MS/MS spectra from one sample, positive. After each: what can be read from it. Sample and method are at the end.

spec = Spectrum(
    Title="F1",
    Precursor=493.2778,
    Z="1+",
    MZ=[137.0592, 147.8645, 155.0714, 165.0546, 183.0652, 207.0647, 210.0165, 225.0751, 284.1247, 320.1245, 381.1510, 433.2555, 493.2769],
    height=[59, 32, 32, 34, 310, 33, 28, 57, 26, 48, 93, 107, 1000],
    ann=["C8H9O2+", "", "", "C9H9O3+", "C9H11O4+", "C11H11O4+", "", "C11H13O5+", "", "C15H21NaO6+•", "C17H26NaO8+ (loss of C8H16)", "C23H38NaO6+ (loss of C2H4O2)", "C25H42NaO8+ precursor"]
)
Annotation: C25H42NaO8+; most likely C25H42O8 as [M+Na]+. No structure assigned. Retention time: 407 s.

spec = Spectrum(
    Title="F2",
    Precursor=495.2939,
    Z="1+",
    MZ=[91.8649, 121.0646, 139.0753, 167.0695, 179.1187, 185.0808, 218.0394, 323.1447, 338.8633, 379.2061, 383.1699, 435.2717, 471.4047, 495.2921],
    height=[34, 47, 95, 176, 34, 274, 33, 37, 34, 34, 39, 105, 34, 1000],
    ann=["", "C8H9O+", "C8H11O2+", "C9H11O3+", "", "C9H13O4+", "", "C15H24NaO6+ (loss of C10H20O2)", "", "", "C17H28NaO8+ (loss of C8H16)", "C23H40NaO6+ (loss of C2H4O2)", "", "C25H44NaO8+ precursor"]
)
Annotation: Best ion formula, uncertain: C25H44NaO8+. This scan alone may not settle the call. Retention time: 406 s.

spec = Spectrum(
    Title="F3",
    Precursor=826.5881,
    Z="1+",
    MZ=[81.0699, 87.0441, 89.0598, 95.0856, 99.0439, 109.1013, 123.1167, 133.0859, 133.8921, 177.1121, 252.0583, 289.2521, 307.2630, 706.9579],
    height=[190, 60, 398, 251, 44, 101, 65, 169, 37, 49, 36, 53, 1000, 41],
    ann=["C6H9+", "C4H7O2+", "C4H9O2+", "C7H11+", "C5H7O2+", "C8H13+", "C9H15+", "C6H13O3+", "", "C8H17O4+", "", "C20H33O+", "C20H35O2+", ""]
)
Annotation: C42H84NO14+; most likely C42H80O14 as [M+NH4]+. No structure assigned. Retention time: 395 s.
Candidates for C42H80O14 [M+NH4]+, with the chance of each: CCCCCC=CCC=CCCCCCCCC(=O)OCCOCCOCCOCCOCCOCCOCCOCCOCCOCCOCCOCCO (in silico) (0.18); none of these (0.82)

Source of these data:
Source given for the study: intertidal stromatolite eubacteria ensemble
Acquired on: Q Exactive
Preparation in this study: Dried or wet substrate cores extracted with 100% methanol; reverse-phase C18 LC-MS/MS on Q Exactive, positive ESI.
This injection: core depth: 0-1cm; time: day 2; material: stromatolite substrate core; method: C18 reverse phase, positive ESI, Q Exactive; setting: Middle of pool; extract: methanol (100%)
Title: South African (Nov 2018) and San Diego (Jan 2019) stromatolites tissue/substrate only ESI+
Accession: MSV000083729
